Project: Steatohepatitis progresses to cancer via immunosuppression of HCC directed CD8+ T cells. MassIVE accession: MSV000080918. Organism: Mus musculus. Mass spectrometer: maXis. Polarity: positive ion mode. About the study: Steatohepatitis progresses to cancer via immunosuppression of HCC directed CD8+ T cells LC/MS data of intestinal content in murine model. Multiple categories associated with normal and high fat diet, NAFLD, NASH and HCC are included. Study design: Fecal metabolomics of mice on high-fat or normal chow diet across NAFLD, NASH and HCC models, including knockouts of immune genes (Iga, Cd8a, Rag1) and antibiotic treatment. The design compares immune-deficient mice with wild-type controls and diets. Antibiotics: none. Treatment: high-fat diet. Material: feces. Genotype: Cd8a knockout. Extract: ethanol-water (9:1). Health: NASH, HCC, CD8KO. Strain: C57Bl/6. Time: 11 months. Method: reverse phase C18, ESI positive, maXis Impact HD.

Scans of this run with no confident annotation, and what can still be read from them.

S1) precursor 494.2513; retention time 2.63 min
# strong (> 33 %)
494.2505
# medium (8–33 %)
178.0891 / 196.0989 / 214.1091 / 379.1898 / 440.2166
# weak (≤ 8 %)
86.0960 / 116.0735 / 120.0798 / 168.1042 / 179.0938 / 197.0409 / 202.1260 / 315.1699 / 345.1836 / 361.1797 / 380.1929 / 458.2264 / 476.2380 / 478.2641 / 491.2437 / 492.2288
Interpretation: Fragments with one fitting formula: 86.0960 C5H12N+. Tentative formulas, best first: C24H36N3O8+ (83% of fragment height).

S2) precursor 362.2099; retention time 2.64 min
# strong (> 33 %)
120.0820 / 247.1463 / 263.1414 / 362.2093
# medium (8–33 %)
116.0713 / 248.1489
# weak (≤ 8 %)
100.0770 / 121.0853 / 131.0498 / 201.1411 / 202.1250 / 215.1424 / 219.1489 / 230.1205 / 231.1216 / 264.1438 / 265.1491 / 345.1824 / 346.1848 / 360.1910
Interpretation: Tentatively Val-Phe-Pro, CC(C)C(N)C(=O)NC(Cc1ccccc1)C(=O)N1CCCC1C(=O)O or a related isomer (C19H27N3O4, [M+H]+). Class: Carboxylic acids and derivatives.
Fragment ions: 100.0770 = C5H10NO+; 116.0713 = C5H10NO2+; 120.0820 = C8H10N+; 201.1411 = C13H17N2+; 202.1250 = C13H16NO+; 230.1205 = C14H16NO2+; 247.1463 = C14H19N2O2+; 263.1414 = C14H19N2O3+; 345.1824 = C19H25N2O4+; 362.2093 = C19H28N3O4+ precursor

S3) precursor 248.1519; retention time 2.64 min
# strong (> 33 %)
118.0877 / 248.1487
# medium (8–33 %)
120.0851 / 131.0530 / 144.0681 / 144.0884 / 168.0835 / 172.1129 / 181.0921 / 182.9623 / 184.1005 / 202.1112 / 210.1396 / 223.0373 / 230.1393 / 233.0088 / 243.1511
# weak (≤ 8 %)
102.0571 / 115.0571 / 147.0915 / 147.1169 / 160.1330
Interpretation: Tentative composition C11H22NO5+. A better scan would help confirm this.
Fragment ions: 102.0571 = C4H8NO2+; 118.0877 = C5H12NO2+; 144.0681 = C6H10NO3+; 160.1330 = C8H18NO2+; 202.1112 = C9H16NO4+; 230.1393 = C11H20NO4+; 248.1487 = C11H22NO5+ precursor
